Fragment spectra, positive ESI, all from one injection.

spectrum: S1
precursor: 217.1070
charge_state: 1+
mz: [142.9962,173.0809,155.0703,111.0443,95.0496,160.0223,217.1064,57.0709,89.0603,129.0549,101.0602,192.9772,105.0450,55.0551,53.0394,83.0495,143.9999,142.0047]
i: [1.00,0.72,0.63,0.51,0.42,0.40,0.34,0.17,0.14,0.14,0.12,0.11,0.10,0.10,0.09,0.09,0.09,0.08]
Tentative composition C10H17O5+. Observed at 38.9 min.
Fragment ions: m/z 53.0394 C4H5+ (loss of C6H12O5) | m/z 55.0551 C4H7+ (loss of C6H10O5) | m/z 57.0709 C4H9+ (loss of C6H8O5) | m/z 83.0495 C5H7O+ (loss of C5H10O4) | m/z 89.0603 C4H9O2+ (loss of C6H8O3) | m/z 95.0496 C6H7O+ (loss of C4H10O4) | m/z 101.0602 C5H9O2+ (loss of C5H8O3) | m/z 111.0443 C6H7O2+ (loss of C4H10O3) | m/z 129.0549 C6H9O3+ (loss of C4H8O2) | m/z 155.0703 C8H11O3+ (loss of C2H6O2) | m/z 173.0809 C8H13O4+ (loss of C2H4O) | m/z 217.1064 C10H17O5+ (precursor)

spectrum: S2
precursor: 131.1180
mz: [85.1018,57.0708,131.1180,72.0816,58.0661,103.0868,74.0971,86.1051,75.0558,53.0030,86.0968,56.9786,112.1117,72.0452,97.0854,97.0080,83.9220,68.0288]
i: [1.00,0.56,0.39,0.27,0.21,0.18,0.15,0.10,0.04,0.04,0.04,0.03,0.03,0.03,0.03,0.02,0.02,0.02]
Tentative composition C6H15N2O+. The call may need more than this one scan. Observed at 38.9 min.
Fragment ions: m/z 57.0708 C4H9+ (loss of C2H6N2O) | m/z 58.0661 C3H8N+ (loss of C3H7NO) | m/z 72.0816 C4H10N+ (loss of C2H5NO) | m/z 74.0971 C4H12N+ (loss of C2H3NO) | m/z 103.0868 C4H11N2O+ (loss of C2H4) | m/z 131.1180 C6H15N2O+ (precursor)
Ranked candidates for C6H14N2O [M+H]+: N-butyl-N-ethylnitrous amide, CCCCN(CC)N=O 0.22 | other 0.78

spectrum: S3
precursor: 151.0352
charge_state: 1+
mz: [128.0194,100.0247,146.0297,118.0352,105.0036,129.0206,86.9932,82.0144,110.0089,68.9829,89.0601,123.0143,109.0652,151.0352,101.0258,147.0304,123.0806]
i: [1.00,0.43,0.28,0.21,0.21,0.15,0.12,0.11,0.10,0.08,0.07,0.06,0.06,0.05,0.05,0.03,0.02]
Reads as magnesium adduct ion (MgC5H7N2O2+). Observed at 38.8 min.

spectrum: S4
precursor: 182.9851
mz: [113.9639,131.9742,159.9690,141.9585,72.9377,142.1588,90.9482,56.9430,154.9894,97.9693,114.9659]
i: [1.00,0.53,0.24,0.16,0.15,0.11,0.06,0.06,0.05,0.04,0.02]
Reads as inorganic or metal-containing ion. Observed at 38.8 min.

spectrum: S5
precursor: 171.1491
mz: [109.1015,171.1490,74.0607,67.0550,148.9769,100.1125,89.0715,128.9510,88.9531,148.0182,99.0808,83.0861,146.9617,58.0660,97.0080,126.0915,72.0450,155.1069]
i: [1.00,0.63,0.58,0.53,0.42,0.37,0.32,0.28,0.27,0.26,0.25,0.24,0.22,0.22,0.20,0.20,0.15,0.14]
Likely formula C9H18N2O ([M+H]+, ion C9H19N2O+). Observed at 38.8 min.
Fragment ions: m/z 58.0660 C3H8N+ (loss of C6H11NO) | m/z 67.0550 C5H7+ (loss of C4H12N2O) | m/z 72.0450 C3H6NO+ (loss of C6H13N) | m/z 74.0607 C3H8NO+ (loss of C6H11N) | m/z 83.0861 C6H11+ (loss of C3H8N2O) | m/z 89.0715 C3H9N2O+ (loss of C6H10) | m/z 99.0808 C6H11O+ (loss of C3H8N2) | m/z 100.1125 C6H14N+ (loss of C3H5NO) | m/z 109.1015 C8H13+ (loss of CH6N2O) | m/z 126.0915 C7H12NO+ (loss of C2H7N) | m/z 171.1490 C9H19N2O+ (precursor)

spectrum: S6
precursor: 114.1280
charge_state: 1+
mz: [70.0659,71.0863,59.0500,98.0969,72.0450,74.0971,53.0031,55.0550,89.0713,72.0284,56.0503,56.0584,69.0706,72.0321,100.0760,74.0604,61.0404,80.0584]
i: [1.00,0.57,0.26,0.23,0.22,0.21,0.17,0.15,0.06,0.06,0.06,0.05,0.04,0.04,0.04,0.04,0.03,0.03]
Tentative composition C7H16N+. Observed at 38.9 min.
Fragment ions: m/z 55.0550 C4H7+ (loss of C3H9N) | m/z 56.0503 C3H6N+ (loss of C4H10) | m/z 69.0706 C5H9+ (loss of C2H7N) | m/z 70.0659 C4H8N+ (loss of C3H8) | m/z 71.0863 C5H11+ (loss of C2H5N) | m/z 74.0971 C4H12N+ (loss of C3H4) | m/z 98.0969 C6H12N+ (loss of CH4)

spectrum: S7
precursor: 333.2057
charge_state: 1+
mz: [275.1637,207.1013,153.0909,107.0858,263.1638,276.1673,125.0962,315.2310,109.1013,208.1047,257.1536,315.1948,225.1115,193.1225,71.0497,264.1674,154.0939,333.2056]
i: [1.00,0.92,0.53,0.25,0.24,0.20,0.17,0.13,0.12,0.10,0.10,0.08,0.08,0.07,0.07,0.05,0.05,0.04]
Tentatively Cannabichromanon, CCCCCc1cc(O)c2c(c1)OC(C)(C)C(CCC(C)=O)C2=O or a related isomer (C20H28O4, [M+H]+). Observed at 38.8 min.
Fragment ions: m/z 71.0497 C4H7O+ | m/z 107.0858 C8H11+ | m/z 109.1013 C8H13+ | m/z 125.0962 C8H13O+ | m/z 153.0909 C9H13O2+ (loss of C11H16O2) | m/z 193.1225 C12H17O2+ (loss of C8H12O2) | m/z 207.1013 C12H15O3+ (loss of C8H14O) | m/z 225.1115 C12H17O4+ (loss of C8H12) | m/z 257.1536 C17H21O2+ (loss of C3H8O2) | m/z 263.1638 C16H23O3+ (loss of C4H6O) | m/z 275.1637 C17H23O3+ (loss of C3H6O) | m/z 315.1948 C20H27O3+ (loss of H2O) | m/z 333.2056 C20H29O4+ (precursor)
Ranked candidates for C20H28O4 [M+H]+: Cannabichromanon, CCCCCc1cc(O)c2c(c1)OC(C)(C)C(CCC(C)=O)C2=O 0.33 | other 0.67

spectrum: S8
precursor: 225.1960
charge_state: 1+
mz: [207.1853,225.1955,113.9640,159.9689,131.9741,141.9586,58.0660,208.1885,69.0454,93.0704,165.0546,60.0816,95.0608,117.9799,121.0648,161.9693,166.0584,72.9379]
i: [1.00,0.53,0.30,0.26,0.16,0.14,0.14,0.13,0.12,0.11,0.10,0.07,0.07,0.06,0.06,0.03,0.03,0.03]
Likely formula C13H24N2O ([M+H]+, ion C13H25N2O+). A better scan would help confirm this. Observed at 38.7 min.
Fragment ions: m/z 58.0660 C3H8N+ (loss of C10H17NO) | m/z 60.0816 C3H10N+ (loss of C10H15NO) | m/z 69.0454 C3H5N2+ (loss of C10H20O) | m/z 93.0704 C7H9+ (loss of C6H16N2O) | m/z 95.0608 C5H7N2+ (loss of C8H18O) | m/z 121.0648 C8H9O+ (loss of C5H16N2) | m/z 207.1853 C13H23N2+ (loss of H2O) | m/z 225.1955 C13H25N2O+ (precursor)
Ranked candidates for C13H24N2O [M+H]+: 1-(1H-imidazol-2-yl)decan-1-ol, CCCCCCCCCC(O)c1ncc[nH]1 0.22 | 1-(1H-imidazol-2-yl)decan-2-ol, CCCCCCCCC(O)Cc1ncc[nH]1 0.08 | other 0.70

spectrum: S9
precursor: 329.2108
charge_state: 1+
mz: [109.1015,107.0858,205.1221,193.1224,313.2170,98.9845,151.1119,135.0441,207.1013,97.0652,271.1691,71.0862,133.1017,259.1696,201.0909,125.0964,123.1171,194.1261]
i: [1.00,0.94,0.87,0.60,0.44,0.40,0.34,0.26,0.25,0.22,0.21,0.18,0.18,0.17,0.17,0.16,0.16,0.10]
Likely formula C21H28O3 ([M+H]+, ion C21H29O3+). Observed at 38.8 min.
Fragment ions: m/z 71.0862 C5H11+ | m/z 97.0652 C6H9O+ | m/z 107.0858 C8H11+ | m/z 109.1015 C8H13+ | m/z 123.1171 C9H15+ | m/z 125.0964 C8H13O+ | m/z 133.1017 C10H13+ (loss of C11H16O3) | m/z 135.0441 C8H7O2+ (loss of C13H22O) | m/z 151.1119 C10H15O+ (loss of C11H14O2) | m/z 193.1224 C12H17O2+ (loss of C9H12O) | m/z 201.0909 C13H13O2+ (loss of C8H16O) | m/z 205.1221 C13H17O2+ (loss of C8H12O) | m/z 207.1013 C12H15O3+ (loss of C9H14) | m/z 259.1696 C17H23O2+ (loss of C4H6O) | m/z 271.1691 C18H23O2+ (loss of C3H6O)

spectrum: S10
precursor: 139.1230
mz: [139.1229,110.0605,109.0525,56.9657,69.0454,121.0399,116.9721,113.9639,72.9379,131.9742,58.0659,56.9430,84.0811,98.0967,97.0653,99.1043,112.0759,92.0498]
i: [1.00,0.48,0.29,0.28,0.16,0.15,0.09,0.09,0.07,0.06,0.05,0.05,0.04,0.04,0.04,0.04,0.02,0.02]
Tentative composition C8H15N2+. The call may need more than this one scan. Observed at 38.7 min.

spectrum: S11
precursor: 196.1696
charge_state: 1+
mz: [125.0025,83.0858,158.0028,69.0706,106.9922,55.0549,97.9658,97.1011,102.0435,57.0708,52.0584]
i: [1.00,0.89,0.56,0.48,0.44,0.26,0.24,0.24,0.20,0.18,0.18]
Composition C12H22NO+; not identified further. Some main peaks are unassigned, so the spectrum may be mixed. Observed at 38.8 min.

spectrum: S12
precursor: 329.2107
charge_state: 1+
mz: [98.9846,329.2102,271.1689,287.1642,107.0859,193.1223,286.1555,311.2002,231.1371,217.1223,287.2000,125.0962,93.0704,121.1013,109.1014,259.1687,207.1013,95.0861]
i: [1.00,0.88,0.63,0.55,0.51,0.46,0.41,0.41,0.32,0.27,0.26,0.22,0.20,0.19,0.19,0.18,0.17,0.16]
Likely formula C21H28O3 ([M+H]+, ion C21H29O3+). Observed at 38.8 min.
Fragment ions: m/z 93.0704 C7H9+ | m/z 95.0861 C7H11+ | m/z 107.0859 C8H11+ | m/z 109.1014 C8H13+ | m/z 121.1013 C9H13+ | m/z 125.0962 C8H13O+ | m/z 193.1223 C12H17O2+ (loss of C9H12O) | m/z 207.1013 C12H15O3+ (loss of C9H14) | m/z 217.1223 C14H17O2+ (loss of C7H12O) | m/z 231.1371 C15H19O2+ (loss of C6H10O) | m/z 259.1687 C17H23O2+ (loss of C4H6O) | m/z 271.1689 C18H23O2+ (loss of C3H6O) | m/z 286.1555 C18H22O3+• | m/z 287.1642 C18H23O3+ (loss of C3H6) | m/z 287.2000 C19H27O2+ (loss of C2H2O) | m/z 311.2002 C21H27O2+ (loss of H2O) | m/z 329.2102 C21H29O3+ (precursor)
Ranked candidates for C21H28O3 [M+H]+: CCCCCc1cc(O)c2c(c1)OC(C)(C)C1=C2C(=O)C(C)CC1 0.08 | CCCCCc1cc(O)c2c(c1)OC(C)(C)C1=C2CC(C)CC1=O 0.08 | other 0.84

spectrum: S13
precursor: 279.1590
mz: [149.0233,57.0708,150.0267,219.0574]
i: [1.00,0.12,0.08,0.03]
Likely formula C16H22O4 ([M+H]+, ion C16H23O4+). Class: Benzene and substituted derivatives. Observed at 38.8 min.
Fragment ions: m/z 57.0708 C4H9+ | m/z 149.0233 C8H5O3+ (loss of C8H18O)
Ranked candidates for C16H22O4 [M+H]+: Dibutyl phthalate, CCCCOC(=O)c1ccccc1C(=O)OCCCC 0.30 | Diisobutyl phthalate, CC(C)COC(=O)c1ccccc1C(=O)OCC(C)C 0.11 | other 0.59

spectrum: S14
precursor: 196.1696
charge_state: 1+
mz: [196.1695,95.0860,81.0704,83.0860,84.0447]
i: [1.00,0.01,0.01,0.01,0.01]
Likely formula C12H21NO ([M+H]+, ion C12H22NO+). Observed at 38.8 min.
Fragment ions: m/z 81.0704 C6H9+ (loss of C6H13NO) | m/z 83.0860 C6H11+ (loss of C6H11NO) | m/z 84.0447 C4H6NO+ (loss of C8H16) | m/z 95.0860 C7H11+ (loss of C5H11NO) | m/z 196.1695 C12H22NO+ (precursor)
Ranked candidates for C12H21NO [M+H]+: 3-methyl-3-pent-4-enylazepan-2-one, C=CCCCC1(C)CCCCNC1=O 0.09 | N-(1,2,3,4,4a,5,6,7,8,8a-decahydronaphthalen-2-yl)acetamide, CC(=O)NC1CCC2CCCCC2C1 0.04 | other 0.87

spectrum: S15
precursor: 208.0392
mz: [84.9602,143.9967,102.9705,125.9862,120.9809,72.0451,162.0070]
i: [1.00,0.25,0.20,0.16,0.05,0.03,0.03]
Reads as calcium adduct ion (CaC7H10N3O2+). Observed at 38.8 min.

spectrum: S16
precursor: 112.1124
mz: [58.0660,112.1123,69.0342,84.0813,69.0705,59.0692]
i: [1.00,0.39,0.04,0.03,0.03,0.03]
Tentative composition C7H14N+. The call may need more than this one scan. Observed at 38.9 min.
Fragment ions: m/z 58.0660 C3H8N+ (loss of C4H6) | m/z 112.1123 C7H14N+ (precursor)
Ranked candidates for C7H14N [M]+: 1,1-dimethyl-3,6-dihydro-2H-pyridin-1-ium, C[N+]1(C)CC=CCC1 0.22 | other 0.78

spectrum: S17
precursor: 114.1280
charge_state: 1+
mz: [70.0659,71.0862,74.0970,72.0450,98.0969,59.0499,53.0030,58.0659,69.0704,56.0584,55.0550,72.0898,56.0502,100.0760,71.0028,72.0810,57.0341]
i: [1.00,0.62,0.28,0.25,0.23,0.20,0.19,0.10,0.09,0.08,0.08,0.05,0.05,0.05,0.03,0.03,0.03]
Tentative composition C7H16N+. Observed at 38.7 min.
Fragment ions: m/z 55.0550 C4H7+ (loss of C3H9N) | m/z 56.0502 C3H6N+ (loss of C4H10) | m/z 58.0659 C3H8N+ (loss of C4H8) | m/z 69.0704 C5H9+ (loss of C2H7N) | m/z 70.0659 C4H8N+ (loss of C3H8) | m/z 71.0862 C5H11+ (loss of C2H5N) | m/z 74.0970 C4H12N+ (loss of C3H4) | m/z 98.0969 C6H12N+ (loss of CH4)

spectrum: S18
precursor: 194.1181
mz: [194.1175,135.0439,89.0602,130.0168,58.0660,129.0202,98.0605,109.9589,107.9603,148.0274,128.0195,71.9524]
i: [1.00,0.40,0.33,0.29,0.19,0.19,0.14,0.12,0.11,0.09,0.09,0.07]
Tentative composition C11H16NO2+. A better scan would help confirm this. Observed at 38.9 min.
Fragment ions: m/z 58.0660 C3H8N+ (loss of C8H8O2) | m/z 98.0605 C5H8NO+ (loss of C6H8O) | m/z 135.0439 C8H7O2+ (loss of C3H9N) | m/z 194.1175 C11H16NO2+ (precursor)

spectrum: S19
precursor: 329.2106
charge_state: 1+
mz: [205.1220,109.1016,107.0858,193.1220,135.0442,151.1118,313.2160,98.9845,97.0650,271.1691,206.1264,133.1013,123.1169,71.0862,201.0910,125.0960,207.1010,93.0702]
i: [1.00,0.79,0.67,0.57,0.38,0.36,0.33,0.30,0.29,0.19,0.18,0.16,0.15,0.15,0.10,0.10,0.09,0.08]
Likely formula C21H28O3 ([M+H]+, ion C21H29O3+). Observed at 38.7 min.
Fragment ions: m/z 71.0862 C5H11+ | m/z 93.0702 C7H9+ | m/z 97.0650 C6H9O+ | m/z 107.0858 C8H11+ | m/z 109.1016 C8H13+ | m/z 123.1169 C9H15+ | m/z 125.0960 C8H13O+ | m/z 133.1013 C10H13+ (loss of C11H16O3) | m/z 135.0442 C8H7O2+ (loss of C13H22O) | m/z 151.1118 C10H15O+ (loss of C11H14O2) | m/z 193.1220 C12H17O2+ (loss of C9H12O) | m/z 201.0910 C13H13O2+ (loss of C8H16O) | m/z 205.1220 C13H17O2+ (loss of C8H12O) | m/z 207.1010 C12H15O3+ (loss of C9H14) | m/z 271.1691 C18H23O2+ (loss of C3H6O)

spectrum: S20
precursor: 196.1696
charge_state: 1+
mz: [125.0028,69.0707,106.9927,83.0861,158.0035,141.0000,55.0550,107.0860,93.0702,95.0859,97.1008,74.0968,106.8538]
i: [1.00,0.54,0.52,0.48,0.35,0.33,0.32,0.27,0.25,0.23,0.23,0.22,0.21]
Composition C12H22NO+; not identified further. Observed at 38.7 min.
Fragment ions: m/z 55.0550 C4H7+ (loss of C8H15NO) | m/z 69.0707 C5H9+ (loss of C7H13NO) | m/z 74.0968 C4H12N+ (loss of C8H10O) | m/z 83.0861 C6H11+ (loss of C6H11NO) | m/z 93.0702 C7H9+ (loss of C5H13NO) | m/z 95.0859 C7H11+ (loss of C5H11NO) | m/z 97.1008 C7H13+ (loss of C5H9NO) | m/z 107.0860 C8H11+ (loss of C4H11NO)

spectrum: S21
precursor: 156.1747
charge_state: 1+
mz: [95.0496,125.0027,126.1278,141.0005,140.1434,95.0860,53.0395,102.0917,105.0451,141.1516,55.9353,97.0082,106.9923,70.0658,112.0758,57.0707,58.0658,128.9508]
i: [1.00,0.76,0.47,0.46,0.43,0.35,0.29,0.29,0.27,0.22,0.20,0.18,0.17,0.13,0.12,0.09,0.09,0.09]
Tentative composition C10H22N+. Some main peaks are unassigned, so the spectrum may be mixed. Observed at 38.9 min.

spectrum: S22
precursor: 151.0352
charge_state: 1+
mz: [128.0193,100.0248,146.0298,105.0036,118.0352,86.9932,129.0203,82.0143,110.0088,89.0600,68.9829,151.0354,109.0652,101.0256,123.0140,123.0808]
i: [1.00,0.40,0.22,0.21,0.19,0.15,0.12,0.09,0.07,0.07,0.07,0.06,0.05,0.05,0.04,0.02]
Reads as magnesium adduct ion (MgC5H7N2O2+). Observed at 38.9 min.

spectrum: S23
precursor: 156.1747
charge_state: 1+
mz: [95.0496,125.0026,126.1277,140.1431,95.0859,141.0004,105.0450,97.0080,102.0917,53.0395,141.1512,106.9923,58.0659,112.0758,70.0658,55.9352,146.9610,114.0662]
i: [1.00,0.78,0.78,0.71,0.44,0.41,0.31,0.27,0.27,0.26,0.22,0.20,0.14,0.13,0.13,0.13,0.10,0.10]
Tentative composition C10H22N+. Some main peaks are unassigned, so the spectrum may be mixed. Observed at 38.8 min.

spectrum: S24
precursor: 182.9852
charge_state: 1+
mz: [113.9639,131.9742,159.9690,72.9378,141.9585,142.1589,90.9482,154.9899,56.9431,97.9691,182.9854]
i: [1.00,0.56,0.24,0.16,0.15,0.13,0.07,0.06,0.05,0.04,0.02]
Reads as inorganic or metal-containing ion. Observed at 38.7 min.

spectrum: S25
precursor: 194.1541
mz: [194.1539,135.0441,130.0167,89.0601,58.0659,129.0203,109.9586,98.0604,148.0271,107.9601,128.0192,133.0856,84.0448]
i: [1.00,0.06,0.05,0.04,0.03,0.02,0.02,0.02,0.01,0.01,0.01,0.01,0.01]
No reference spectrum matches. No formula scored well. Small ions: 98.0604 C5H8NO+, 84.0448 C4H6NO+. Observed at 38.7 min.

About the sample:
Source given for the study: Water
Preparation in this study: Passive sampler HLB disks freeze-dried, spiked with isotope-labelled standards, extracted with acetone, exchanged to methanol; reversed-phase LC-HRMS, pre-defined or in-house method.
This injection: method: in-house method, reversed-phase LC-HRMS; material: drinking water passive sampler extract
